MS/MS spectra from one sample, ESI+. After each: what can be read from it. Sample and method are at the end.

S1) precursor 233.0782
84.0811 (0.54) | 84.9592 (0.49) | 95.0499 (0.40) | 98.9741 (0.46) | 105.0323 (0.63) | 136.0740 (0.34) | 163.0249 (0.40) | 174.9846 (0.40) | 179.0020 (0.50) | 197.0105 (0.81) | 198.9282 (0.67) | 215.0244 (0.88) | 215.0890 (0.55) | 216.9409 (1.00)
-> Small ions: 84.0811 C5H10N+. Commonly read as 84.0811 (lysine or pipecolate immonium), though other structures fit. Elutes at 35 s.

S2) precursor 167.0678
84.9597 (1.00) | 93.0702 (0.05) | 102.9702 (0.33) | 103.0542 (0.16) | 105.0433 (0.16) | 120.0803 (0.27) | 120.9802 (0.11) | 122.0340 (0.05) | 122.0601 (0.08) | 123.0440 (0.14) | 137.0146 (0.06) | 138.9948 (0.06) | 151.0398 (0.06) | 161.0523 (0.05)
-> Reads as inorganic or metal-containing ion. Estimated probability 0.80. Elutes at 37 s.

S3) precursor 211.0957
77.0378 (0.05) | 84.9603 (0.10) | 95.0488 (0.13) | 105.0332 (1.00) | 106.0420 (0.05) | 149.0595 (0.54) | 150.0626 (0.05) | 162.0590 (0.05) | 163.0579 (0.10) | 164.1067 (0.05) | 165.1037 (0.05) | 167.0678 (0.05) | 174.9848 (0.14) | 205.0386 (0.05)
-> [M+H]+ of C11H14O4; best candidate, uncertain: 2-(2-Hydroxyethoxy)ethyl benzoate, O=C(OCCOCCO)c1ccccc1. Likely class: Benzene and substituted derivatives. A better scan would help confirm this. Estimated probability 0.65. Elutes at 39 s.
Ranked candidates for C11H14O4 [M+H]+: 2-(2-Hydroxyethoxy)ethyl benzoate, O=C(OCCOCCO)c1ccccc1: 65%; other: 35%
Annotated peaks: 77.0378 C6H5+; 95.0488 C6H7O+; 105.0332 C7H5O+; 149.0595 C9H9O2+ (loss of C2H6O2)

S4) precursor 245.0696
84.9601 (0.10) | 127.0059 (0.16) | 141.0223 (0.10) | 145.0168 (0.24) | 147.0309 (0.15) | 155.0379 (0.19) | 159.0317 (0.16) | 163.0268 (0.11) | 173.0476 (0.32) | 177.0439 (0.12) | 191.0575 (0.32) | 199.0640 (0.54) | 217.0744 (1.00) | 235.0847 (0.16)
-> Reads as metal adduct ion. A better scan would help confirm this. Estimated probability 0.76. Elutes at 58 s.

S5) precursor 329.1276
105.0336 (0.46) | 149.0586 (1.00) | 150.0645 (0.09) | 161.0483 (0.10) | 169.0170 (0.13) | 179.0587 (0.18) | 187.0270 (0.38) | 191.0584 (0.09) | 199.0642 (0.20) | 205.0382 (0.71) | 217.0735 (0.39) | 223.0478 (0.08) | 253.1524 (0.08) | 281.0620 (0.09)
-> Formula candidates: C16H17N4O4+ 0.30. Elutes at 60 s.

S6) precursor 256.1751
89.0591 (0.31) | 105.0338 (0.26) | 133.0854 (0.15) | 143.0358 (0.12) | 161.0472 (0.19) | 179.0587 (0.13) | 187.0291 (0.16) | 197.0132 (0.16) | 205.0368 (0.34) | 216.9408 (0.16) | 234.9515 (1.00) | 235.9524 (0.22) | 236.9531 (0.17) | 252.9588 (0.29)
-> Tentative composition C10H26NO6+. Some main peaks are unassigned, so the spectrum may be mixed. Elutes at 62 s.

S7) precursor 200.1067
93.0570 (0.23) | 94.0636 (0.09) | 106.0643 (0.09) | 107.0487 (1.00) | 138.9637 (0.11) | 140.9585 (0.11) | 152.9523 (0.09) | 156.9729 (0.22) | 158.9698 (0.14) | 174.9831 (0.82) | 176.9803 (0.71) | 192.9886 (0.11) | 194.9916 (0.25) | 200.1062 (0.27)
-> Likely formula C13H13NO ([M+H]+, ion C13H14NO+). Some main peaks are unassigned, so the spectrum may be mixed. Elutes at 62 s.

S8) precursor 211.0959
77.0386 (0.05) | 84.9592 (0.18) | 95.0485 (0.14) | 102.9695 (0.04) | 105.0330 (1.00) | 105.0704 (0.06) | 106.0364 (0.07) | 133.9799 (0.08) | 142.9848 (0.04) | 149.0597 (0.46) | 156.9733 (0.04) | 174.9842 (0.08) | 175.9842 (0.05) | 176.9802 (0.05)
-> [M+H]+ of C11H14O4; best candidate, uncertain: 2-(2-Hydroxyethoxy)ethyl benzoate, O=C(OCCOCCO)c1ccccc1. A better scan would help confirm this. Estimated probability 0.65. Elutes at 81 s.
Ranked candidates for C11H14O4 [M+H]+: 2-(2-Hydroxyethoxy)ethyl benzoate, O=C(OCCOCCO)c1ccccc1: 65%; other: 35%
Annotated peaks: 77.0386 C6H5+; 95.0485 C6H7O+; 105.0330 C7H5O+; 105.0704 C8H9+; 149.0597 C9H9O2+ (loss of C2H6O2)

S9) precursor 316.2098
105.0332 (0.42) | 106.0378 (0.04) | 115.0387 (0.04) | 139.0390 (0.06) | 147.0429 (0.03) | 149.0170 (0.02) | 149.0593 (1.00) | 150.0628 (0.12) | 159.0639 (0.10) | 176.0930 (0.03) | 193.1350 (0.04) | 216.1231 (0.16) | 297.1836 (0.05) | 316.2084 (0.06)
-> [M+H]+ of C16H29NO5; a weak lead is COC(=O)CCC(=O)OCCN1C(C)(C)CC(O)CC1(C)C or something close to it. Estimated probability 0.52. Elutes at 87 s.
Ranked candidates for C16H29NO5 [M+H]+: COC(=O)CCC(=O)OCCN1C(C)(C)CC(O)CC1(C)C: 41%; C=C(CC(=O)OC)OOCCN1C(C)(C)CC(O)CC1(C)C: 7%; COC(=O)CCC(=O)OCCN1C(C)(C)CCC(O)C1(C)C: 5%; other: 47%
Annotated peaks: 105.0332 C7H5O+; 139.0390 C7H7O3+; 149.0593 C9H9O2+; 159.0639 C7H11O4+; 216.1231 C10H18NO4+

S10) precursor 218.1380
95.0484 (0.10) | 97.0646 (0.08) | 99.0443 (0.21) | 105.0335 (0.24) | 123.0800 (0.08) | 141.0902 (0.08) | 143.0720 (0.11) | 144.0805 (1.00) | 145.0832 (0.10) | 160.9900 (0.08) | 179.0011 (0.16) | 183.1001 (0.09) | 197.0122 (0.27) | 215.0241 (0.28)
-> The ion is C10H20NO4+. Elutes at 91 s.

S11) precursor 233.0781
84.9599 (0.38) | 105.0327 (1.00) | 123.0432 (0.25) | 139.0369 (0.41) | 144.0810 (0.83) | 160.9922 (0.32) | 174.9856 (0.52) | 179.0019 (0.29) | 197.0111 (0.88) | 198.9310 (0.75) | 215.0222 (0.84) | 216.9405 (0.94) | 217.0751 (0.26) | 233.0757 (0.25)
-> Tentative composition C11H14NaO4+. Another ion of the same compound would help confirm this. Some main peaks are unassigned, so the spectrum may be mixed. Elutes at 96 s.

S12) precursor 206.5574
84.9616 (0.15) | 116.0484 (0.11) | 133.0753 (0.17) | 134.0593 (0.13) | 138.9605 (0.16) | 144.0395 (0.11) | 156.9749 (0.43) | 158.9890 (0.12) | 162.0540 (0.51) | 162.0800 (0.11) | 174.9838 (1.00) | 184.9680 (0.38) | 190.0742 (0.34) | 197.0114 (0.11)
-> Reads as inorganic or metal-containing ion. A better scan would help confirm this. Estimated probability 0.75. Elutes at 100 s.

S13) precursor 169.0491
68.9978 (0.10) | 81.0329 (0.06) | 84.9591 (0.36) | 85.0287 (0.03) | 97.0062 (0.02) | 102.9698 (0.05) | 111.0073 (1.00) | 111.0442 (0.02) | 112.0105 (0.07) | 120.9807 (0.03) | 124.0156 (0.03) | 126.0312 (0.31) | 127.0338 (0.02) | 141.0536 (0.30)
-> [M+H]+ of C8H8O4; best candidate, uncertain: 2,6-Dimethoxyquinone, COC1=CC(=O)C=C(OC)C1=O. Likely class: Organooxygen compounds. Estimated probability 0.60. Elutes at 101 s.
Ranked candidates for C8H8O4 [M+H]+: 2,6-Dimethoxyquinone, COC1=CC(=O)C=C(OC)C1=O: 60%; 2,5-Dimethoxy-1,4-benzoquinone, COC1=CC(=O)C(OC)=CC1=O: 14%; 4,5-dimethoxycyclohexa-3,5-diene-1,2-dione, COC1=CC(=O)C(=O)C=C1OC: 5%; 3,5-dimethoxycyclohexa-3,5-diene-1,2-dione, COC1=CC(=O)C(=O)C(OC)=C1: 4%; other: 17%
Annotated peaks: 68.9978 C3HO2+; 81.0329 C5H5O+ (loss of C3H4O3); 111.0073 C5H3O3+ (loss of C3H6O); 141.0536 C7H9O3+ (loss of CO)

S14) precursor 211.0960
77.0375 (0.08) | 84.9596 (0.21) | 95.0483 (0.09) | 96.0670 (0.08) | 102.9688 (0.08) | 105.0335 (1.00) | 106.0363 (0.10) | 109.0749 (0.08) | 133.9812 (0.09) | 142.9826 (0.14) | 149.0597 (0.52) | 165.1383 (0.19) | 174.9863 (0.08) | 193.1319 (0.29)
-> [M+H]+ of C11H14O4; best candidate, uncertain: 2-(2-Hydroxyethoxy)ethyl benzoate, O=C(OCCOCCO)c1ccccc1. Likely class: Benzene and substituted derivatives. A better scan would help confirm this. Estimated probability 0.67. Elutes at 103 s.
Ranked candidates for C11H14O4 [M+H]+: 2-(2-Hydroxyethoxy)ethyl benzoate, O=C(OCCOCCO)c1ccccc1: 67%; other: 33%
Annotated peaks: 77.0375 C6H5+; 95.0483 C6H7O+; 105.0335 C7H5O+; 149.0597 C9H9O2+ (loss of C2H6O2)

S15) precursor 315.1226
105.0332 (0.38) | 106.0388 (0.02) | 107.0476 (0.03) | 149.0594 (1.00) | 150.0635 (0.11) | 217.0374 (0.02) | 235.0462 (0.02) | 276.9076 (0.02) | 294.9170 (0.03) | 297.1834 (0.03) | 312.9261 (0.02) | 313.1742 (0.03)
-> [M+H]+ of C18H18O5, probably Diethylene glycol dibenzoate, O=C(OCCOCCOC(=O)c1ccccc1)c1ccccc1. A better scan would help confirm this. Estimated probability 0.86. Elutes at 106 s.
Ranked candidates for C18H18O5 [M+H]+: Diethylene glycol dibenzoate, O=C(OCCOCCOC(=O)c1ccccc1)c1ccccc1: 86%; other: 14%
Annotated peaks: 105.0332 C7H5O+ benzoyl; 149.0594 C9H9O2+ (*CCOC(=O)c1ccccc1)

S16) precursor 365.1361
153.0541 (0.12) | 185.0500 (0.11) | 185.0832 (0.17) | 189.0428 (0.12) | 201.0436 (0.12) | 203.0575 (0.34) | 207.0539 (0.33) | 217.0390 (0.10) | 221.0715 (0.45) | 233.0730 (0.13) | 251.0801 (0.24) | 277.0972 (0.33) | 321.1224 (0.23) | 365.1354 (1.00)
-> Tentative composition C20H22NaO5+. Another ion of the same compound would help confirm this. Some main peaks are unassigned, so the spectrum may be mixed. Elutes at 124 s.

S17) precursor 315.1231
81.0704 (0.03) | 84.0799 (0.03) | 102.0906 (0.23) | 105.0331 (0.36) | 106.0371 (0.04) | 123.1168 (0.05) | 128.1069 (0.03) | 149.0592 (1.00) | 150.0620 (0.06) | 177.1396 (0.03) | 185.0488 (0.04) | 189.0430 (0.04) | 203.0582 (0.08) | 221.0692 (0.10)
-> [M+H]+ of C18H18O5, probably Diethylene glycol dibenzoate, O=C(OCCOCCOC(=O)c1ccccc1)c1ccccc1. A better scan would help confirm this. Estimated probability 0.83. Elutes at 129 s.
Ranked candidates for C18H18O5 [M+H]+: Diethylene glycol dibenzoate, O=C(OCCOCCOC(=O)c1ccccc1)c1ccccc1: 83%; other: 17%
Annotated peaks: 105.0331 C7H5O+ benzoyl; 149.0592 C9H9O2+ (*CCOC(=O)c1ccccc1)

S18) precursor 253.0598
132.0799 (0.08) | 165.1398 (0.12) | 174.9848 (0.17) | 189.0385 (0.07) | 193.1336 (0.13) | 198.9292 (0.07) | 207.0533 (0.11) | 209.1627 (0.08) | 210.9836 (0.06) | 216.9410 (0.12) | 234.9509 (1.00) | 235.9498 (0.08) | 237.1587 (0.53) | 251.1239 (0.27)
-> Probably not a sample metabolite as such: iron adduct ion, FeC8H18N2O2Na+. Estimated probability 0.56. Elutes at 131 s.

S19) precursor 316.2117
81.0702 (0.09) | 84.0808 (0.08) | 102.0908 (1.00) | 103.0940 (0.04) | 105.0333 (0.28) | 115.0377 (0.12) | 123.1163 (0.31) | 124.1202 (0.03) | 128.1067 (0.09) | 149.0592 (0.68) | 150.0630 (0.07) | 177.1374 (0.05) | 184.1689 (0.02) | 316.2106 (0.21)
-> Likely formula C16H29NO5 ([M+H]+, ion C16H30NO5+). Likely class: Fatty Acyls. Estimated probability 0.89. Elutes at 137 s.
Ranked candidates for C16H29NO5 [M+H]+: COC(=O)CCC(=O)OCCN1C(C)(C)CC(O)CC1(C)C: 21%; COC(=O)CCC(=O)OC1CC(C)(C)N(CCO)C(C)(C)C1 (in silico): 6%; other: 73%
Annotated peaks: 81.0702 C6H9+; 84.0808 C5H10N+; 102.0908 C5H12NO+; 105.0333 C7H5O+; 115.0377 C5H7O3+; 123.1163 C9H15+; 128.1067 C7H14NO+; 149.0592 C9H9O2+; 316.2106 precursor

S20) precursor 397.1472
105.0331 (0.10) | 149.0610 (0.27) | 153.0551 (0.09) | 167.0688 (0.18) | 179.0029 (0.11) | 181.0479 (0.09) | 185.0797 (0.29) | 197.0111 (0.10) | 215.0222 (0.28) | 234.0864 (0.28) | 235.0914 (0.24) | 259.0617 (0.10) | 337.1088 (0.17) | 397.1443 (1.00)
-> Likely formula C17H26O9 ([M+Na]+, ion C17H26NaO9+). A better scan would help confirm this. Estimated probability 0.71. Elutes at 147 s.
Annotated peaks: 149.0610 C9H9O2+; 153.0551 C8H9O3+; 167.0688 C7H12NaO3+; 181.0479 C7H10NaO4+; 259.0617 C14H11O5+; 397.1443 precursor

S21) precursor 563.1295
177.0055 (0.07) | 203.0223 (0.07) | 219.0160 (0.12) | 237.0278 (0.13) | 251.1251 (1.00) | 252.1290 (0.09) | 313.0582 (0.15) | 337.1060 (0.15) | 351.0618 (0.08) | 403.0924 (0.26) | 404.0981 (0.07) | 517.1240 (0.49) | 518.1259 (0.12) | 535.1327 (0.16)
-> Mass differences fit CO to 535.1327, CH2O2 to 517.1240. Elutes at 148 s.

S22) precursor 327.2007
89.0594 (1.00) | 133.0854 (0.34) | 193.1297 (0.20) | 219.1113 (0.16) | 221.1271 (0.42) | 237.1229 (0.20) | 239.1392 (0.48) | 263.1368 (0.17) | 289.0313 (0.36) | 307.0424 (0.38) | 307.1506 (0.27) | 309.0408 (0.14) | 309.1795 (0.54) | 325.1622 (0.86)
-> [M+H]+ of C14H30O8, probably heptaethylene glycol, OCCOCCOCCOCCOCCOCCOCCO. Some main peaks are unassigned, so the spectrum may be mixed. Elutes at 155 s.

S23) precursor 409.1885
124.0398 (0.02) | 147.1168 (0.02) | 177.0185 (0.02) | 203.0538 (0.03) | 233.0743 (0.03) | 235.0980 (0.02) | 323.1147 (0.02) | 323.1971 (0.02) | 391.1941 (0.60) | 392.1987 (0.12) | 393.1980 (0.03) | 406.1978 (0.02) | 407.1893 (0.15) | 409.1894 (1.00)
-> Tentative composition C19H30NaO8+. A better scan would help confirm this. Elutes at 163 s.

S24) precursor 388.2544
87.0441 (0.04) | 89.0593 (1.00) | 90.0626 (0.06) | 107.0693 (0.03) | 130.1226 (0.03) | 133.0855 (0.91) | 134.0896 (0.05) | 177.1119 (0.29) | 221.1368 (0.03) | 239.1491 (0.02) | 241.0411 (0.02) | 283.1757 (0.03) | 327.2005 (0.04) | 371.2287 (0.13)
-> [M+NH4]+ of C16H34O9, probably Octaethylene glycol, OCCOCCOCCOCCOCCOCCOCCOCCO. Estimated probability 0.88. Elutes at 169 s.
Ranked candidates for C16H34O9 [M+NH4]+: Octaethylene glycol, OCCOCCOCCOCCOCCOCCOCCOCCO: 88%; other: 12%
Annotated peaks: 89.0593 C4H9O2+ (*CCOCCO); 133.0855 C6H13O3+ (*CCOCCOCCO); 177.1119 C8H17O4+ (*CCOCCOCCOCCO); 327.2005 C14H31O8+ (*OCCOCCOCCOCCOCCOCCOCCO); 371.2287 C16H35O9+ (loss of NH3)

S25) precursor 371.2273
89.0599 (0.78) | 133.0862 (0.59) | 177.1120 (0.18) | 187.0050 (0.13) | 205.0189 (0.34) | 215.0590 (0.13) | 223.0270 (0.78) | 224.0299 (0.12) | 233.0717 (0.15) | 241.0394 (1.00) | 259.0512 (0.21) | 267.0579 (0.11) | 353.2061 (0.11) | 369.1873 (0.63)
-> Tentative composition C16H35O9+. Some main peaks are unassigned, so the spectrum may be mixed. Elutes at 170 s.

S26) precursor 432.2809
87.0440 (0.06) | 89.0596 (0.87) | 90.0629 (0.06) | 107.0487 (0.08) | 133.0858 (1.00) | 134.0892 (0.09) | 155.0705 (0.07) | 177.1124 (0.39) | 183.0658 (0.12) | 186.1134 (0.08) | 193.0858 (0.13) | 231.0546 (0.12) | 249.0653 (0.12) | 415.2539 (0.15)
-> [M+NH4]+ of C18H38O10, probably Nonaethylene glycol, OCCOCCOCCOCCOCCOCCOCCOCCOCCO. Estimated probability 0.84. Elutes at 178 s.
Ranked candidates for C18H38O10 [M+NH4]+: Nonaethylene glycol, OCCOCCOCCOCCOCCOCCOCCOCCOCCO: 84%; other: 16%
Annotated peaks: 87.0440 C4H7O2+; 89.0596 C4H9O2+ (*CCOCCO); 107.0487 C7H7O+; 133.0858 C6H13O3+ (*CCOCCOCCO); 155.0705 C8H11O3+; 177.1124 C8H17O4+ (*CCOCCOCCOCCO); 183.0658 C9H11O4+; 186.1134 C9H16NO3+; 193.0858 C11H13O3+; 415.2539 C18H39O10+ (loss of NH3)

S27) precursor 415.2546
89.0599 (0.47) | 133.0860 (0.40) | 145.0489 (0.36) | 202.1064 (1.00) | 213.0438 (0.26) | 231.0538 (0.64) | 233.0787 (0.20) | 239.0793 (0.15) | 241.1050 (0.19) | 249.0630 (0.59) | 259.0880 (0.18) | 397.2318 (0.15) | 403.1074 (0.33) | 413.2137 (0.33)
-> Tentative composition C18H39O10+. A better scan would help confirm this. Some main peaks are unassigned, so the spectrum may be mixed. Elutes at 180 s.

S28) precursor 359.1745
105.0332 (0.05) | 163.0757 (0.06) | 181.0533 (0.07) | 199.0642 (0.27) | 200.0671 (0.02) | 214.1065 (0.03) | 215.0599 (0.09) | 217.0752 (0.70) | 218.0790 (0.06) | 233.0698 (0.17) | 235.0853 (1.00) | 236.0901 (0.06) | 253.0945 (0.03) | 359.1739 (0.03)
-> Formula candidates: C18H23N4O4+ 0.24. Elutes at 184 s.

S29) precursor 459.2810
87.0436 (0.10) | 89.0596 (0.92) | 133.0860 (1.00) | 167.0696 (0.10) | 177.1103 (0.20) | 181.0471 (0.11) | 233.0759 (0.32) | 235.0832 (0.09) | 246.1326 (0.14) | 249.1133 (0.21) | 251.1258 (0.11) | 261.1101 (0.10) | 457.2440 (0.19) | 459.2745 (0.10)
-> [M+H]+ of C20H42O11, probably decaethylene glycol, OCCOCCOCCOCCOCCOCCOCCOCCOCCOCCO. Estimated probability 0.81. Elutes at 186 s.
Ranked candidates for C20H42O11 [M+H]+: decaethylene glycol, OCCOCCOCCOCCOCCOCCOCCOCCOCCOCCO: 81%; other: 19%
Annotated peaks: 87.0436 C4H7O2+; 89.0596 C4H9O2+ (*CCOCCO); 133.0860 C6H13O3+ (*CCOCCOCCO); 167.0696 C9H11O3+; 249.1133 C14H17O4+; 251.1258 C14H19O4+

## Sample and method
Organism or sample type: Homo sapiens
MS platform: impact
Study design: Fecal metabolomics of children and adolescents with type 1 diabetes compared with healthy controls. Stool extracts were analysed by untargeted LC-MS/MS, with solvent, resuspension and no-injection blanks and standard mixes as controls.
Extract: methanol-water (1:1)
Method: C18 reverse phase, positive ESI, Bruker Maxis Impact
Material: feces
Clinical group: type 1 diabetes
Dataset: SEED Grants - - Fecal
Tags: GNPS, SEED Grants, Metabolomics, Fecal
Accession: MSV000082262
